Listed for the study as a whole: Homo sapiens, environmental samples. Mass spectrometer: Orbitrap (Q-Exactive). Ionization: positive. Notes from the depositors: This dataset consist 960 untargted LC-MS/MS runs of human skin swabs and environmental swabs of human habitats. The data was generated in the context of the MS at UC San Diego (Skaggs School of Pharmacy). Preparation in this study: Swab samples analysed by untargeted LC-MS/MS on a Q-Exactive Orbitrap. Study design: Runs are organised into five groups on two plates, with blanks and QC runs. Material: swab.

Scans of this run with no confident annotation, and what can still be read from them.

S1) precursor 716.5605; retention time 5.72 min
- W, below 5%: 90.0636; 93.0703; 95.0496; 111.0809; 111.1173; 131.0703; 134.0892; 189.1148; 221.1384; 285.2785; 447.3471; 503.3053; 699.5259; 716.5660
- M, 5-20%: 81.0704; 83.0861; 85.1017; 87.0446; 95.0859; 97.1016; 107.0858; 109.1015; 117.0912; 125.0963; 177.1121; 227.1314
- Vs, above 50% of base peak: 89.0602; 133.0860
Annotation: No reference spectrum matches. No formula scored well. Small ions: 117.0912 C6H13O2+, 109.1015 C8H13+, 107.0858 C8H11+, 97.1016 C7H13+, 95.0859 C7H11+, 89.0602 C4H9O2+, 87.0446 C4H7O2+, 85.1017 C6H13+, 83.0861 C6H11+, 81.0704 C6H9+. Often a marker: 89.0602 (polyethylene glycol unit); isomers are possible.

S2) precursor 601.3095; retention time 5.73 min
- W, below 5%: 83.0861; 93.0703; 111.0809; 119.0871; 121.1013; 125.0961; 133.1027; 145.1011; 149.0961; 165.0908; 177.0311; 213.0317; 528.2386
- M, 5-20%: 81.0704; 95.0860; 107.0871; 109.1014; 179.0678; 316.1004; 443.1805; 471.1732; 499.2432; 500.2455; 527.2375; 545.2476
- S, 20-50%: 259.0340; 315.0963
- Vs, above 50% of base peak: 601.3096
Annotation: Ion C28H51NaO10P+, likely [M+Na]+ of C28H51O10P; structure open. A better scan would help confirm this.
Peaks:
- 81.0704 = C6H9+
- 83.0861 = C6H11+
- 93.0703 = C7H9+
- 95.0860 = C7H11+
- 109.1014 = C8H13+
- 111.0809 = C7H11O+
- 145.1011 = C11H13+
- 165.0908 = C10H13O2+
- 179.0678 = C8H12NaO3+
- 259.0340 = C8H13NaO6P+
- 315.0963 = C12H21NaO6P+
- 443.1805 = C19H33NaO8P+
- 499.2432 = C23H41NaO8P+
- 527.2375 = C24H41NaO9P+ loss of C4H10O
- 545.2476 = C24H43NaO10P+ loss of C4H8
- 601.3096 = precursor

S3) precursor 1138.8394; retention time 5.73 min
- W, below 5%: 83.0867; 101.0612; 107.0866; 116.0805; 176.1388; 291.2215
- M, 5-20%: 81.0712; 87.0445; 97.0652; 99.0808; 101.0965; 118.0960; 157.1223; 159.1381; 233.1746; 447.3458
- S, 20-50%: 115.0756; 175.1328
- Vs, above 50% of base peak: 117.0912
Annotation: [M+NH4]+ of C57H116O20; best candidate, uncertain: CC(O)COC(C)COC(C)COC(C)COC(C)COC(C)COC(C)COC(C)COC(C)COC(C)COC(C)COC(C)COC(C)COC(C)COC(C)COC(C)COC(C)COC(C)COC(C)CO.
Peaks:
- 87.0445 = C4H7O2+
- 97.0652 = C6H9O+
- 99.0808 = C6H11O+
- 101.0965 = C6H13O+
- 115.0756 = C6H11O2+
- 117.0912 = C6H13O2+
- 157.1223 = C9H17O2+
- 159.1381 = C9H19O2+
- 175.1328 = C9H19O3+
- 233.1746 = C12H25O4+
- 447.3458 = C28H47O4+
Possible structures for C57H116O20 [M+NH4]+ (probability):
- CC(O)COC(C)COC(C)COC(C)COC(C)COC(C)COC(C)COC(C)COC(C)COC(C)COC(C)COC(C)COC(C)COC(C)COC(C)COC(C)COC(C)COC(C)COC(C)CO: 62%
- none of these: 38%

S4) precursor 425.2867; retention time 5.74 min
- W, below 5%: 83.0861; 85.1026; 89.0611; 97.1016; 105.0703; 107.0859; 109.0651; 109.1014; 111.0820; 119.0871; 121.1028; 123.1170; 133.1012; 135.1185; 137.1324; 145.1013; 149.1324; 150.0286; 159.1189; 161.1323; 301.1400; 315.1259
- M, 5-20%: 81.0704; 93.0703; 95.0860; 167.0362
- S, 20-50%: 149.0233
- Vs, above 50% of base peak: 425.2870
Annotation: Ion formula C22H42NaO6+; adduct and structure open. Another ion of the same compound would help confirm this.

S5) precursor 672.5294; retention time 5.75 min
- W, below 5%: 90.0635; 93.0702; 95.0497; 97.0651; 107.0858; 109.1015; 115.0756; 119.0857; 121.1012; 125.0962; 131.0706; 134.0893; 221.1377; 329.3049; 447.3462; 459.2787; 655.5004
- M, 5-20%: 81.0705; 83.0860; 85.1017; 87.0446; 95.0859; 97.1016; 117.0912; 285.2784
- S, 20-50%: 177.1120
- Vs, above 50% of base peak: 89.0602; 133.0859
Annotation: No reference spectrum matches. No formula scored well. Small ions: 117.0912 C6H13O2+, 97.1016 C7H13+, 95.0859 C7H11+, 89.0602 C4H9O2+, 87.0446 C4H7O2+, 85.1017 C6H13+, 83.0860 C6H11+, 81.0705 C6H9+. Often a marker: 89.0602 (polyethylene glycol unit); isomers are possible.

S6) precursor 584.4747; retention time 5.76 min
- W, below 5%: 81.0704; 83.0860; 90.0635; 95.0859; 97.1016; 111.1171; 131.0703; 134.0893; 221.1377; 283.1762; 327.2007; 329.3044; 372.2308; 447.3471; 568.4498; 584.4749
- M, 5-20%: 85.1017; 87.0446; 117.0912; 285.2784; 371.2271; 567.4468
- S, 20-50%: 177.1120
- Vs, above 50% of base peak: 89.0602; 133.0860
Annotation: [M+NH4]+ of C30H62O9; a weak lead is CCCCCCCCCCCCCCOCCOCCOCCOCCOCCOCCOCCOCCO or something close to it. Likely class: Organooxygen compounds.
Peaks:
- 85.1017 = C6H13+
- 87.0446 = C4H7O2+
- 89.0602 = C4H9O2+
- 97.1016 = C7H13+
- 117.0912 = C6H13O2+
- 177.1120 = C8H17O4+
- 285.2784 = C18H37O2+
- 371.2271 = C16H35O9+
- 567.4468 = C30H63O9+ loss of NH3
- 584.4749 = precursor
Possible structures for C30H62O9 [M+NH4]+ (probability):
- CCCCCCCCCCCCCCOCCOCCOCCOCCOCCOCCOCCOCCO: 65%
- none of these: 35%

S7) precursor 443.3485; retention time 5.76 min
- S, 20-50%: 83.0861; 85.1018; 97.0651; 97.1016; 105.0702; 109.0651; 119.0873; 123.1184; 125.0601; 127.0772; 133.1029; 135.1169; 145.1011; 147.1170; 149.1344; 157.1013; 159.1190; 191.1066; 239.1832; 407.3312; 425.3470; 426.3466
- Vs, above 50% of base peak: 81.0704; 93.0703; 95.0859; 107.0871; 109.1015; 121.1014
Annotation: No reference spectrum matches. Tentative formulas, best first: C24H47N2O5+ (score 0.19, explains 64%). Small ions: 157.1013 C12H13+, 147.1170 C11H15+, 145.1011 C11H13+, 135.1169 C10H15+, 125.0601 C7H9O2+, 109.1015 C8H13+, 109.0651 C7H9O+, 105.0702 C8H9+, 97.1016 C7H13+, 97.0651 C6H9O+, 95.0859 C7H11+, 93.0703 C7H9+, 85.1018 C6H13+, 83.0861 C6H11+, 81.0704 C6H9+.

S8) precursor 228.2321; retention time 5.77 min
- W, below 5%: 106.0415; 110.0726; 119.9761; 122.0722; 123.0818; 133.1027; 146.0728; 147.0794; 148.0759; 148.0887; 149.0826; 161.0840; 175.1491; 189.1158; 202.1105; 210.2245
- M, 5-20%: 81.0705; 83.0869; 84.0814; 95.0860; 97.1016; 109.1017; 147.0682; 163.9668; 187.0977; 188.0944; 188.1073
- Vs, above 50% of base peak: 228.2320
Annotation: Tentative composition C14H30NO+.

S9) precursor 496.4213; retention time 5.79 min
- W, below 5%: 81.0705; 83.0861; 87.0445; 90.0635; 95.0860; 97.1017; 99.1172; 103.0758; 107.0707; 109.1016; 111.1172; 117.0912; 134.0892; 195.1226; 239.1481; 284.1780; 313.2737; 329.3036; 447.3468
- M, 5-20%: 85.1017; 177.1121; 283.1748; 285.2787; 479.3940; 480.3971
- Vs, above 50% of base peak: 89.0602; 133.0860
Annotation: Ion C26H58NO7+, likely [M+NH4]+ of C26H54O7; structure open. A better scan would help confirm this.
Peaks:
- 83.0861 = C6H11+
- 85.1017 = C6H13+
- 97.1017 = C7H13+
- 283.1748 = C12H27O7+
- 479.3940 = C26H55O7+ loss of NH3
Possible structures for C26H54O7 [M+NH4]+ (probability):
- 3,6,9,12,15,18-Hexaoxadotriacontan-1-ol, CCCCCCCCCCCCCCOCCOCCOCCOCCOCCOCCO: 28%
- CCCCCCCCCCCCC(C)OCCOCCOCCOCCOCCOCCO (in silico): 5%
- none of these: 67%

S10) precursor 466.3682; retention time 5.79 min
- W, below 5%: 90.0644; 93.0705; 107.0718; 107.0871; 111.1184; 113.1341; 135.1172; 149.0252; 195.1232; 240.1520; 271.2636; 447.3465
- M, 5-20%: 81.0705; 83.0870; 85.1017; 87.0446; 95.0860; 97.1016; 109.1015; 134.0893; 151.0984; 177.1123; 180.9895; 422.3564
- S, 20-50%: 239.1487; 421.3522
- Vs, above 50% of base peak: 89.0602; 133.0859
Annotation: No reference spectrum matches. No formula scored well. Small ions: 109.1015 C8H13+, 97.1016 C7H13+, 95.0860 C7H11+, 89.0602 C4H9O2+, 87.0446 C4H7O2+, 85.1017 C6H13+, 81.0705 C6H9+. Often a marker: 89.0602 (polyethylene glycol unit); isomers are possible.

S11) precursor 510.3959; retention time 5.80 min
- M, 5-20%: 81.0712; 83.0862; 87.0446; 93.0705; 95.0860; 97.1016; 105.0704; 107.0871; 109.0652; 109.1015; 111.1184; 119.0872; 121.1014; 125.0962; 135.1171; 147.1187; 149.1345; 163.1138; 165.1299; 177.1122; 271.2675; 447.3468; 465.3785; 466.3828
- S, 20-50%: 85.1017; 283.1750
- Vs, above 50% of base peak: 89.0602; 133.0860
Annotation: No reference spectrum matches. No formula scored well. Small ions: 135.1171 C10H15+, 109.1015 C8H13+, 109.0652 C7H9O+, 105.0704 C8H9+, 97.1016 C7H13+, 95.0860 C7H11+, 93.0705 C7H9+, 89.0602 C4H9O2+, 87.0446 C4H7O2+, 85.1017 C6H13+, 83.0862 C6H11+. Often a marker: 89.0602 (polyethylene glycol unit); isomers are possible.

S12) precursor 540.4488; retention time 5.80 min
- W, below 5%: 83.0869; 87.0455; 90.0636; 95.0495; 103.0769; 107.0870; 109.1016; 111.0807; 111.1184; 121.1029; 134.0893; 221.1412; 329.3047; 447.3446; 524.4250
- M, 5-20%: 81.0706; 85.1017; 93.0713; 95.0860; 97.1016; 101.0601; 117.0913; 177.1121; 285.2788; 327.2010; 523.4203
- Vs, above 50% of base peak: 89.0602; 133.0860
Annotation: [M+NH4]+ of C28H58O8; a weak lead is CCCCCCCCCCCCCCOCCOCCOCCOCCOCCOCCOCCO or something close to it.
Peaks:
- 81.0706 = C6H9+
- 85.1017 = C6H13+
- 95.0860 = C7H11+
- 97.1016 = C7H13+
- 101.0601 = C5H9O2+
- 109.1016 = C8H13+
- 117.0913 = C6H13O2+
- 285.2788 = C18H37O2+
- 327.2010 = C14H31O8+
- 523.4203 = C28H59O8+ loss of NH3
Possible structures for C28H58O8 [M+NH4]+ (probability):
- CCCCCCCCCCCCCCOCCOCCOCCOCCOCCOCCOCCO: 51%
- none of these: 49%

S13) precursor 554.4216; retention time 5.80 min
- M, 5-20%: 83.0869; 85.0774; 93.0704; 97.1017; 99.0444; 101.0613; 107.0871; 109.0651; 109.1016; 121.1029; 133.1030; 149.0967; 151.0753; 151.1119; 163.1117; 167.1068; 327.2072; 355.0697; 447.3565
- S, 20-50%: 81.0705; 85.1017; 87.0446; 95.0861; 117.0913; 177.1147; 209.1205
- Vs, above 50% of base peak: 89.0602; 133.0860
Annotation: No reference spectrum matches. No formula scored well. Small ions: 163.1117 C11H15O+, 151.1119 C10H15O+, 117.0913 C6H13O2+, 109.1016 C8H13+, 109.0651 C7H9O+, 99.0444 C5H7O2+, 97.1017 C7H13+, 95.0861 C7H11+, 93.0704 C7H9+, 89.0602 C4H9O2+, 87.0446 C4H7O2+, 85.1017 C6H13+, 81.0705 C6H9+. Often a marker: 89.0602 (polyethylene glycol unit); isomers are possible.

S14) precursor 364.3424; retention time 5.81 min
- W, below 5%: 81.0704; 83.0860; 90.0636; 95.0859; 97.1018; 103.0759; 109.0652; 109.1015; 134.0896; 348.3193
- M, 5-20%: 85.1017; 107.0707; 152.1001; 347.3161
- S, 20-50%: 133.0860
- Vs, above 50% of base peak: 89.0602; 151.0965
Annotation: [M+NH4]+ of C20H42O4; a weak lead is 2-[2-(2-tetradecoxyethoxy)ethoxy]ethanol, CCCCCCCCCCCCCCOCCOCCOCCO or something close to it.
Peaks:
- 85.1017 = C6H13+
- 107.0707 = C4H11O3+
- 151.0965 = C6H15O4+
- 347.3161 = C20H43O4+ loss of NH3
Possible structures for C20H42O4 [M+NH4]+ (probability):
- 2-[2-(2-tetradecoxyethoxy)ethoxy]ethanol, CCCCCCCCCCCCCCOCCOCCOCCO: 61%
- none of these: 39%

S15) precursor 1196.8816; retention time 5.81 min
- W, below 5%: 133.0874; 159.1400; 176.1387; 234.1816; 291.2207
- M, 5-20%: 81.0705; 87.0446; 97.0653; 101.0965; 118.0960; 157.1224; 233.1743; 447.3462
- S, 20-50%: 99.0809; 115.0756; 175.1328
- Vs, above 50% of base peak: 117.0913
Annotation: [M+NH4]+ of C60H122O21; best candidate, uncertain: CC(O)COC(C)COC(C)COC(C)COC(C)COC(C)COC(C)COC(C)COC(C)COC(C)COC(C)COC(C)COC(C)COC(C)COC(C)COC(C)COC(C)COC(C)COC(C)COC(C)CO.
Peaks:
- 81.0705 = C6H9+
- 87.0446 = C4H7O2+
- 97.0653 = C6H9O+
- 99.0809 = C6H11O+
- 101.0965 = C6H13O+
- 115.0756 = C6H11O2+
- 117.0913 = C6H13O2+
- 157.1224 = C9H17O2+
- 175.1328 = C9H19O3+
- 233.1743 = C12H25O4+
- 447.3462 = C28H47O4+
Possible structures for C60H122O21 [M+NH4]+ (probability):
- CC(O)COC(C)COC(C)COC(C)COC(C)COC(C)COC(C)COC(C)COC(C)COC(C)COC(C)COC(C)COC(C)COC(C)COC(C)COC(C)COC(C)COC(C)COC(C)COC(C)CO: 66%
- none of these: 34%

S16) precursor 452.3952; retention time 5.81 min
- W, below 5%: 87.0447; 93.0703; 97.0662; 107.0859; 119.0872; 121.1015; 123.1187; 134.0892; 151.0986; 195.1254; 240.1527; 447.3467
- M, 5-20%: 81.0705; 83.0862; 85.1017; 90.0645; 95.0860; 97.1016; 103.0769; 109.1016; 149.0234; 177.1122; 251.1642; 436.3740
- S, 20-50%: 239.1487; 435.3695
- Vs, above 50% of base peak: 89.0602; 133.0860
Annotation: [M+NH4]+ of C24H50O6; a weak lead is CCCCCCCCCCCCCCOCCOCCOCCOCCOCCO or something close to it. Likely class: Organooxygen compounds.
Peaks:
- 81.0705 = C6H9+
- 83.0862 = C6H11+
- 85.1017 = C6H13+
- 93.0703 = C7H9+
- 95.0860 = C7H11+
- 97.1016 = C7H13+
- 109.1016 = C8H13+
- 239.1487 = C10H23O6+
- 435.3695 = C24H51O6+ loss of NH3
Possible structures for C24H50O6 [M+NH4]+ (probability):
- CCCCCCCCCCCCCCOCCOCCOCCOCCOCCO: 53%
- none of these: 47%

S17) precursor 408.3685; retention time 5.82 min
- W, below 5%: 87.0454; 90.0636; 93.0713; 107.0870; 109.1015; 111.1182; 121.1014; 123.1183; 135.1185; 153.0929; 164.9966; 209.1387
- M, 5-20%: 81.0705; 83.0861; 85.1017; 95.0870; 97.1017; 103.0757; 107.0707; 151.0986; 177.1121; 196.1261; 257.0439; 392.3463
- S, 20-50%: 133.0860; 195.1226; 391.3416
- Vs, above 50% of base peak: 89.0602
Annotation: [M+NH4]+ of C22H46O5; a weak lead is 2-[2-[2-(2-tetradecoxyethoxy)ethoxy]ethoxy]ethanol, CCCCCCCCCCCCCCOCCOCCOCCOCCO or something close to it. Likely class: Organooxygen compounds.
Peaks:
- 81.0705 = C6H9+
- 83.0861 = C6H11+
- 85.1017 = C6H13+
- 97.1017 = C7H13+
- 103.0757 = C5H11O2+
- 107.0707 = C4H11O3+
- 109.1015 = C8H13+
- 195.1226 = C8H19O5+
- 391.3416 = C22H47O5+ loss of NH3
Possible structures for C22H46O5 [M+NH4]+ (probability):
- 2-[2-[2-(2-tetradecoxyethoxy)ethoxy]ethoxy]ethanol, CCCCCCCCCCCCCCOCCOCCOCCOCCO: 68%
- none of these: 32%

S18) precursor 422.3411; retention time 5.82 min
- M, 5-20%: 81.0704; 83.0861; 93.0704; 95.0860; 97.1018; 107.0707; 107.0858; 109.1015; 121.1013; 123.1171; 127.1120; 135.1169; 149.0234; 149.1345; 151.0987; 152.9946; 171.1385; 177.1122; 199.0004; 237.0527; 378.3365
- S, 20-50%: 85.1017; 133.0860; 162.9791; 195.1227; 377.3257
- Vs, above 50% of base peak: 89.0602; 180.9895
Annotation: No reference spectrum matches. No formula scored well. Small ions: 171.1385 C10H19O2+, 135.1169 C10H15+, 127.1120 C8H15O+, 123.1171 C9H15+, 109.1015 C8H13+, 107.0858 C8H11+, 107.0707 C4H11O3+, 97.1018 C7H13+, 95.0860 C7H11+, 93.0704 C7H9+, 89.0602 C4H9O2+, 85.1017 C6H13+, 83.0861 C6H11+, 81.0704 C6H9+. Often a marker: 89.0602 (polyethylene glycol unit); isomers are possible.

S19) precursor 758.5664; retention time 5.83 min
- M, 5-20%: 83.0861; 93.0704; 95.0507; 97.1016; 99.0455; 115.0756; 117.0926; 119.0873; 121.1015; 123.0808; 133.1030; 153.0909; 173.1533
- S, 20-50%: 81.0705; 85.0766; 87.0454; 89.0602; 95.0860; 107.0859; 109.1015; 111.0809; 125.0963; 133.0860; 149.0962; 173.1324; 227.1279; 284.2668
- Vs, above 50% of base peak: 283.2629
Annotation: Tentative composition C39H81O13+. The selected precursor is its M+1 isotope peak.
